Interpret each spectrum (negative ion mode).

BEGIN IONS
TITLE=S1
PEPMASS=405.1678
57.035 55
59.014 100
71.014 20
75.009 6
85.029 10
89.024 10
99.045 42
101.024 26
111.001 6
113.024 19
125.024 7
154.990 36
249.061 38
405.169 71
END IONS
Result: Small ions: 101.024 C4H5O3-, 99.045 C5H7O2-, 71.014 C3H3O2-, 59.014 C2H3O2-, 57.035 C3H5O-. Formula: undetermined. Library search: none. Energy setting: 27.5.

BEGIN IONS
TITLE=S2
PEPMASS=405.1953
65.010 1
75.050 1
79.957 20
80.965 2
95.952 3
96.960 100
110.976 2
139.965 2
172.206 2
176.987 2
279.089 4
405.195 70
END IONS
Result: Ion formula probably C19H33O7S-. Energy setting: 27.5.

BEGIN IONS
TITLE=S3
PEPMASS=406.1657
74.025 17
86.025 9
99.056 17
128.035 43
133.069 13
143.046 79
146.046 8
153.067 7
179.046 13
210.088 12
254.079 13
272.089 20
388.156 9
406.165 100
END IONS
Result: Mass differences fit H2O to 388.156. Tentatively CCCCCC(O)SCC(NC(=O)CCC(N)C(=O)O)C(=O)NCC(=O)O or a related isomer (C16H29N3O7S, [M-H]-). Likely class: Carboxylic acids and derivatives. Energy setting: 27.5.

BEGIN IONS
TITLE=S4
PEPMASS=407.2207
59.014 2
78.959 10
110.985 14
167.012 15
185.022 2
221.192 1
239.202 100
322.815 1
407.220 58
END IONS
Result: Candidate ion formulas, none certain: C19H36O7P- 0.87. The first would be C19H37O7P as [M-H]-. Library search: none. Energy setting: 27.5.

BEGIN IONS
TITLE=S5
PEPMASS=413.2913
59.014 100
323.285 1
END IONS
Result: Likely formula C23H42O6 ([M-H]-, ion C23H41O6-). Energy setting: 27.5.

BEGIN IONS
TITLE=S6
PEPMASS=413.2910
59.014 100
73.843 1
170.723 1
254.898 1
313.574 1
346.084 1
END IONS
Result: Likely formula C23H42O6 ([M-H]-, ion C23H41O6-). Energy setting: 27.5.

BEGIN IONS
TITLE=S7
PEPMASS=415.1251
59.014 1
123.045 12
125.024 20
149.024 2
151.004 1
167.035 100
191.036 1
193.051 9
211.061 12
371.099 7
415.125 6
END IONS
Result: Likely formula C18H24O11 ([M-H]-, ion C18H23O11-). Energy setting: 27.5.

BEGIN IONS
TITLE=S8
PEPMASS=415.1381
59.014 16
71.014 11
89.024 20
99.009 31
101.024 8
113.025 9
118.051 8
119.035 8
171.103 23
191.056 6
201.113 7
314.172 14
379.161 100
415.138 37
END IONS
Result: Mass differences fit HCl to 379.161. Small ions: 171.103 C9H15O3-, 99.009 C4H3O3-, 89.024 C3H5O3-, 71.014 C3H3O2-, 59.014 C2H3O2-. Commonly read as 89.024 (lactate), though other structures fit. Formula: undetermined. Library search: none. Energy setting: 27.5.

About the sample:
Study organism: Astragalus membranaceus
Instrument: Q Exactive
Project: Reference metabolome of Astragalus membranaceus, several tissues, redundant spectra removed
